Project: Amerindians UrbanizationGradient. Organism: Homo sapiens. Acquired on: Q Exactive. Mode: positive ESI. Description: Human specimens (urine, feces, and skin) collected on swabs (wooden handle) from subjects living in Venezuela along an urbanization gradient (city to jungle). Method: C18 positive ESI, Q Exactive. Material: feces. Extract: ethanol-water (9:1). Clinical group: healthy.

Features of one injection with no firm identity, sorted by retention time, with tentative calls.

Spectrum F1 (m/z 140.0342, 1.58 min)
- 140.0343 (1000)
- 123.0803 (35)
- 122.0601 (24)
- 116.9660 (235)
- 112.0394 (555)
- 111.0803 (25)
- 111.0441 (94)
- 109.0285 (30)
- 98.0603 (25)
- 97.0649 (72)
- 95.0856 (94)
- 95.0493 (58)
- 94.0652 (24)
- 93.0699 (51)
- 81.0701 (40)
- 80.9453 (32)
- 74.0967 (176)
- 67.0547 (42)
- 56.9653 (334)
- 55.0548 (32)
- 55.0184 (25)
Ion formula probably C6H6NO3+. The call may need more than this one scan.

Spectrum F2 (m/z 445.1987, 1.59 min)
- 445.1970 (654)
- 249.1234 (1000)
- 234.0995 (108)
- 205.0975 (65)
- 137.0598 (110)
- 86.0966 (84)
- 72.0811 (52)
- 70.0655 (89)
Small ions: 86.0966 C5H12N+, 72.0811 C4H10N+, 70.0655 C4H8N+. No confident formula. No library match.

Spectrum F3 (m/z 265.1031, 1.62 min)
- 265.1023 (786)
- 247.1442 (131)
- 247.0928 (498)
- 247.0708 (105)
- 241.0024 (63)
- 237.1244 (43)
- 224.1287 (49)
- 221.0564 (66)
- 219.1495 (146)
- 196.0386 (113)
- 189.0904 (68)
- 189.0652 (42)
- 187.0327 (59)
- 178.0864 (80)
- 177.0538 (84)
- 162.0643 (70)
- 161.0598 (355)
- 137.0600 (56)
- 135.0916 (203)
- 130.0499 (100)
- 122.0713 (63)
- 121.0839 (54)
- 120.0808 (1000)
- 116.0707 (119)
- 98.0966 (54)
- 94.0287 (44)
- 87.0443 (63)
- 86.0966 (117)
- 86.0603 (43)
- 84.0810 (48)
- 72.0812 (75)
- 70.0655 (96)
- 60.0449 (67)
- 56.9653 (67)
Neutral losses: H2O to 247.0928. Small ions: 130.0499 C5H8NO3+, 116.0707 C5H10NO2+, 87.0443 C4H7O2+, 72.0812 C4H10N+, 70.0655 C4H8N+, 60.0449 C2H6NO+. No confident formula. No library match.

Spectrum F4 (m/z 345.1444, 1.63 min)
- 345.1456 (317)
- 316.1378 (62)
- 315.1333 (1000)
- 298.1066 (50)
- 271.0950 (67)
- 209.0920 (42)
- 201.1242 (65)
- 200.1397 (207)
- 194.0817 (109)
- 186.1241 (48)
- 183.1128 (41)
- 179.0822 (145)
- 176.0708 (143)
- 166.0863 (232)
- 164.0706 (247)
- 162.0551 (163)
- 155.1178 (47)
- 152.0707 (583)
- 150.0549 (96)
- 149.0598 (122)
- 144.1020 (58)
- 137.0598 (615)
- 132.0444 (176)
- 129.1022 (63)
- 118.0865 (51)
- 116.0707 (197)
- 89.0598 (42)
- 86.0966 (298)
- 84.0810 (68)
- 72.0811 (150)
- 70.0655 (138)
Ion formula probably C18H21N2O5+.
Peaks:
m/z 345.1456 precursor
m/z 315.1333 C17H19N2O4+ (loss of CH2O)
m/z 298.1066 C17H16NO4+ (loss of CH5NO)
m/z 209.0920 C10H13N2O3+
m/z 194.0817 C10H12NO3+
m/z 183.1128 C9H15N2O2+
m/z 179.0822 C9H11N2O2+
m/z 176.0708 C10H10NO2+
m/z 166.0863 C9H12NO2+
m/z 164.0706 C9H10NO2+
m/z 162.0551 C9H8NO2+
m/z 155.1178 C8H15N2O+
m/z 152.0707 C8H10NO2+
m/z 150.0549 C8H8NO2+
m/z 149.0598 C9H9O2+
m/z 144.1020 C7H14NO2+
m/z 137.0598 C8H9O2+
m/z 132.0444 C8H6NO+
m/z 129.1022 C6H13N2O+
m/z 118.0865 C5H12NO2+
m/z 116.0707 C5H10NO2+
m/z 86.0966 C5H12N+
m/z 84.0810 C5H10N+
m/z 72.0811 C4H10N+
m/z 70.0655 C4H8N+

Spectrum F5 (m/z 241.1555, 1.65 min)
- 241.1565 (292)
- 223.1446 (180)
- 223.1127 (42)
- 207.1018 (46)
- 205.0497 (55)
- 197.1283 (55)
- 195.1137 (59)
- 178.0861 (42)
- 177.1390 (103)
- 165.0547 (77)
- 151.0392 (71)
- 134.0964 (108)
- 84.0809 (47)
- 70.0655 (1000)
Ion formula probably C12H21N2O3+.
Peaks:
m/z 241.1565 precursor
m/z 223.1446 C12H19N2O2+ (loss of H2O)
m/z 197.1283 C10H17N2O2+ (loss of C2H4O)
m/z 195.1137 C10H15N2O2+ (loss of C2H6O)
m/z 178.0861 C10H12NO2+ (loss of C2H9NO)
m/z 177.1390 C11H17N2+ (loss of CH2O2 + H2O)
m/z 134.0964 C9H12N+
m/z 84.0809 C5H10N+
m/z 70.0655 C4H8N+

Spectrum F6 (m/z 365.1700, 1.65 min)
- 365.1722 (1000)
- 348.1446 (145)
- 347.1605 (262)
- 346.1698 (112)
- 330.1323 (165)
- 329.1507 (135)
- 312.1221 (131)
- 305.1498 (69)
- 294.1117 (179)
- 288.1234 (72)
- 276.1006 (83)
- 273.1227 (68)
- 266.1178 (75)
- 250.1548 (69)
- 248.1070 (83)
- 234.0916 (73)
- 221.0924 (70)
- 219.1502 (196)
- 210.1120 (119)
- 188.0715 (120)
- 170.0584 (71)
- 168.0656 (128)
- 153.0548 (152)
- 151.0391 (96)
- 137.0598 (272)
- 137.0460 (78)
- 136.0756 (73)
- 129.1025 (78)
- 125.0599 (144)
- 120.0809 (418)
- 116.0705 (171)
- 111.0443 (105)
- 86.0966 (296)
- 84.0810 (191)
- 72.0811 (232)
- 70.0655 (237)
Ion formula probably C18H25N2O6+.
Peaks:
m/z 365.1722 precursor
m/z 348.1446 C18H22NO6+ (loss of NH3)
m/z 347.1605 C18H23N2O5+ (loss of H2O)
m/z 330.1323 C18H20NO5+ (loss of H2O + NH3)
m/z 329.1507 C18H21N2O4+ (loss of 2 H2O)
m/z 312.1221 C18H18NO4+ (loss of 2 H2O + NH3)
m/z 305.1498 C16H21N2O4+ (loss of C2H4O2)
m/z 294.1117 C18H16NO3+ (loss of H9NO3)
m/z 288.1234 C16H18NO4+ (loss of C2H7NO2)
m/z 276.1006 C18H14NO2+ (loss of H11NO4)
m/z 273.1227 C15H17N2O3+ (loss of C3H8O3)
m/z 266.1178 C17H16NO2+ (loss of CH9NO4)
m/z 248.1070 C17H14NO+
m/z 234.0916 C16H12NO+
m/z 221.0924 C11H13N2O3+
m/z 219.1502 C13H19N2O+
m/z 210.1120 C11H16NO3+
m/z 188.0715 C11H10NO2+
m/z 170.0584 C8H10O4+•
m/z 168.0656 C8H10NO3+
m/z 153.0548 C8H9O3+
m/z 151.0391 C8H7O3+
m/z 137.0598 C8H9O2+
m/z 136.0756 C8H10NO+
m/z 129.1025 C6H13N2O+
m/z 125.0599 C7H9O2+
m/z 120.0809 C8H10N+
m/z 116.0705 C5H10NO2+
m/z 111.0443 C6H7O2+
m/z 86.0966 C5H12N+
m/z 84.0810 C5H10N+
m/z 72.0811 C4H10N+
m/z 70.0655 C4H8N+

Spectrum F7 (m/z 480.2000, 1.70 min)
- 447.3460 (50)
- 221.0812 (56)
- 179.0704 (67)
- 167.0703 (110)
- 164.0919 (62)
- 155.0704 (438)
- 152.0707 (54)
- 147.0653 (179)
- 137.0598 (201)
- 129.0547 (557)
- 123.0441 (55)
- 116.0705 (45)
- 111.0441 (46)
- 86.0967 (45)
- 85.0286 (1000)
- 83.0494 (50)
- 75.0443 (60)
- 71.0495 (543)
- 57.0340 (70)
Small ions: 85.0286 C4H5O2+, 75.0443 C3H7O2+, 71.0495 C4H7O+, 57.0340 C3H5O+. Formula candidates: C27H30NO7+ (97% of fragment height). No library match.

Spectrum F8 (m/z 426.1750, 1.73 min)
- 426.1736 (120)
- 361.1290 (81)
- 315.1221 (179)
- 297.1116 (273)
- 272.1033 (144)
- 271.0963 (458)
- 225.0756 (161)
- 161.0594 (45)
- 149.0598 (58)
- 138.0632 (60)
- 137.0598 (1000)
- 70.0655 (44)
Ion formula probably C20H28NO9+.
Peaks:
m/z 426.1736 precursor
m/z 361.1290 C19H21O7+ (loss of CH7NO2)
m/z 315.1221 C18H19O5+
m/z 297.1116 C18H17O4+
m/z 272.1033 C16H16O4+•
m/z 225.0756 C11H13O5+
m/z 161.0594 C10H9O2+
m/z 149.0598 C9H9O2+
m/z 137.0598 C8H9O2+

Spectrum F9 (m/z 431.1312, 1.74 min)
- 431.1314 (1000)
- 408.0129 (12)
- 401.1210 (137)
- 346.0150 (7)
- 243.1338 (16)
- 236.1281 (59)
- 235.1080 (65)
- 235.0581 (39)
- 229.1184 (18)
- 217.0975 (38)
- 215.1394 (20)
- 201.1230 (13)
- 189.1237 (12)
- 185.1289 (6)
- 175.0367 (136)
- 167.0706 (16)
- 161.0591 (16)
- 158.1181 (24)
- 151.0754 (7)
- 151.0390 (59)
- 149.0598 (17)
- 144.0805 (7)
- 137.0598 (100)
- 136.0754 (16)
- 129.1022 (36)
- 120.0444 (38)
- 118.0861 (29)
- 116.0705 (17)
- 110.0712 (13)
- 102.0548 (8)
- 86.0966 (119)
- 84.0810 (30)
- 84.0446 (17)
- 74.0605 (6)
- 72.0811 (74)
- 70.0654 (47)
Neutral losses: CH2O to 401.1210. Small ions: 158.1181 C8H16NO2+, 144.0805 C10H10N+, 118.0861 C5H12NO2+, 116.0705 C5H10NO2+, 102.0548 C4H8NO2+, 86.0966 C5H12N+, 84.0810 C5H10N+, 84.0446 C4H6NO+, 72.0811 C4H10N+, 70.0654 C4H8N+. Commonly read as 86.0966 (leucine or isoleucine immonium), 84.0810 (lysine or pipecolate immonium), 70.0654 (proline immonium), though other structures fit. No confident formula. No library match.

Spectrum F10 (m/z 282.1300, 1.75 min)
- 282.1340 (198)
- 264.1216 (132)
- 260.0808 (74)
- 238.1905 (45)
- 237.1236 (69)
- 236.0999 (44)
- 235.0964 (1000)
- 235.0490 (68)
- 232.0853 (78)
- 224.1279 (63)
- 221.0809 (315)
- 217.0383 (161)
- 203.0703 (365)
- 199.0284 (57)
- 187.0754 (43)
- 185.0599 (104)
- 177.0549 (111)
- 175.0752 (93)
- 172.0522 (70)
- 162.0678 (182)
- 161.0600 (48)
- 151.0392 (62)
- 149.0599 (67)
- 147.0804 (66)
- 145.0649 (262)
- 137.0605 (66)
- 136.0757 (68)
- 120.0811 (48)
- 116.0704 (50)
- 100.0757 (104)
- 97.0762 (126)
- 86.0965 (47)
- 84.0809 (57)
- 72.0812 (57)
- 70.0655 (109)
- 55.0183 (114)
Small ions: 84.0809 C5H10N+, 72.0812 C4H10N+, 70.0655 C4H8N+, 55.0183 C3H3O+. No confident formula. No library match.

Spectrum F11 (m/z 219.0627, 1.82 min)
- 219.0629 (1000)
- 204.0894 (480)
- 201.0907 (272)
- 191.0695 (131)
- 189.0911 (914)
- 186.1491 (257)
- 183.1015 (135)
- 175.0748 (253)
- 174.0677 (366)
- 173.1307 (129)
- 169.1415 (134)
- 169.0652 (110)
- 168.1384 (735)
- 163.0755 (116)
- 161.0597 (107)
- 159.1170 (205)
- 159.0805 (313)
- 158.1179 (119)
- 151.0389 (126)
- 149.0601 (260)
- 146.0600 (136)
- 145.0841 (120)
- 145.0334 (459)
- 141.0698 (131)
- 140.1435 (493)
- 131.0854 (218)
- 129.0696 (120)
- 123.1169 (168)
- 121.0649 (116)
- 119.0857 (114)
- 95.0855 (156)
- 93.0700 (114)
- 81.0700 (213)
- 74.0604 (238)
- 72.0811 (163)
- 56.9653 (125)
Ion formula probably C10H12NaO4+.

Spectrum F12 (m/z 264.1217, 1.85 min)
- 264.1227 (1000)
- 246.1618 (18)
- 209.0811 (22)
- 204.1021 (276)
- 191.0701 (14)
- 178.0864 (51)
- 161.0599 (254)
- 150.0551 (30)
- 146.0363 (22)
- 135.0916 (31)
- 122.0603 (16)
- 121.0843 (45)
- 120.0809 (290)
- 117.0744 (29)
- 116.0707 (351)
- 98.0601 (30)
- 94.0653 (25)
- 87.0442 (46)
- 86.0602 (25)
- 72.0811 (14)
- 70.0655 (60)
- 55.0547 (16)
Formula candidates: C14H18NO4+ (86% of fragment height). The first would be C14H17NO4 as [M+H]+. If C14H18NO4+: assigned ions: 209.0811 C11H13O4+, 204.1021 C12H14NO2+, 191.0701 C11H11O3+, 178.0864 C10H12NO2+, 161.0599 C10H9O2+, 150.0551 C8H8NO2+, 122.0603 C7H8NO+, 120.0809 C8H10N+, 116.0707 C5H10NO2+, 98.0601 C5H8NO+, 94.0653 C6H8N+, 87.0442 C4H7O2+, 86.0602 C4H8NO+, 72.0811 C4H10N+, 70.0655 C4H8N+, 55.0547 C4H7+. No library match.

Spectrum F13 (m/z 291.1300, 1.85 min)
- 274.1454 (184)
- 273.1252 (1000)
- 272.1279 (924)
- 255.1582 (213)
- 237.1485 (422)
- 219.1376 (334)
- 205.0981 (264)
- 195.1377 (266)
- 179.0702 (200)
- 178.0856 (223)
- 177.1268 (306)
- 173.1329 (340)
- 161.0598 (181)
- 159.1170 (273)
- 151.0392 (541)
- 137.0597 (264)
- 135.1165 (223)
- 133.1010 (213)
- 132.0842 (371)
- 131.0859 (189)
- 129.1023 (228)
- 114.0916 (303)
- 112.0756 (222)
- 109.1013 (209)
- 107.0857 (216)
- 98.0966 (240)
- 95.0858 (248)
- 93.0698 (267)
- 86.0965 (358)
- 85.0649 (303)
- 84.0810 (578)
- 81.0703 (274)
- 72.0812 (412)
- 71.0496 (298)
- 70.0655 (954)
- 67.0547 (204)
Small ions: 135.1165 C10H15+, 133.1010 C10H13+, 131.0859 C10H11+, 109.1013 C8H13+, 107.0857 C8H11+, 98.0966 C6H12N+, 95.0858 C7H11+, 93.0698 C7H9+, 86.0965 C5H12N+, 84.0810 C5H10N+, 81.0703 C6H9+, 72.0812 C4H10N+, 71.0496 C4H7O+, 70.0655 C4H8N+, 67.0547 C5H7+. Commonly read as 86.0965 (leucine or isoleucine immonium), 84.0810 (lysine or pipecolate immonium), 70.0655 (proline immonium), though other structures fit. No confident formula. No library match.

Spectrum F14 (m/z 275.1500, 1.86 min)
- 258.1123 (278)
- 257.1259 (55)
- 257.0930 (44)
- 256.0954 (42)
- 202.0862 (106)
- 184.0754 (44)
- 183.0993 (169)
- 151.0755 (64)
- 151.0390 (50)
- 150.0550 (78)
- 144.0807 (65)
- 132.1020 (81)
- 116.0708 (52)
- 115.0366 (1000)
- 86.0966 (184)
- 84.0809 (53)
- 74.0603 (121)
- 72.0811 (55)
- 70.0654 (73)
Small ions: 144.0807 C10H10N+, 116.0708 C5H10NO2+, 86.0966 C5H12N+, 84.0809 C5H10N+, 74.0603 C3H8NO+, 72.0811 C4H10N+, 70.0654 C4H8N+. No confident formula. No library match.

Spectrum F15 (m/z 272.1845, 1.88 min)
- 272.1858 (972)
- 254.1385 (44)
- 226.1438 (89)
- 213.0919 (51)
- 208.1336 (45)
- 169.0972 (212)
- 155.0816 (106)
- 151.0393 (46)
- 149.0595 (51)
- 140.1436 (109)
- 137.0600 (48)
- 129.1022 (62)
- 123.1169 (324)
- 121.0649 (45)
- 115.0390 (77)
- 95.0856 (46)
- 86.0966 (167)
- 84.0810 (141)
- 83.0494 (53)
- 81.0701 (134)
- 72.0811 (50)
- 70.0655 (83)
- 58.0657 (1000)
Ion formula probably C14H26NO4+.
Peaks:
m/z 272.1858 precursor
m/z 226.1438 C12H20NO3+ (loss of C2H6O)
m/z 208.1336 C12H18NO2+ (loss of C2H8O2)
m/z 149.0595 C9H9O2+
m/z 140.1436 C9H18N+
m/z 137.0600 C8H9O2+
m/z 123.1169 C9H15+
m/z 121.0649 C8H9O+
m/z 115.0390 C5H7O3+
m/z 95.0856 C7H11+
m/z 86.0966 C5H12N+
m/z 84.0810 C5H10N+
m/z 83.0494 C5H7O+
m/z 81.0701 C6H9+
m/z 72.0811 C4H10N+
m/z 70.0655 C4H8N+
m/z 58.0657 C3H8N+
Ranked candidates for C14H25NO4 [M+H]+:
COC(=O)CCC(=O)OC1CC(C)(C)NC(C)(C)C1: 0.14
CC1(C)CC(OC(=O)CCCC(=O)O)CC(C)(C)N1: 0.09
not listed: 0.77

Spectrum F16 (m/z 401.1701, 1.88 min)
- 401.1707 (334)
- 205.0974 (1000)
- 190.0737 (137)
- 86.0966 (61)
Formula candidates: C21H25N2O6+ (94% of fragment height). The first would be C21H24N2O6 as [M+H]+. If C21H25N2O6+: peaks explained: 205.0974 C11H13N2O2+, 86.0966 C5H12N+. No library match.
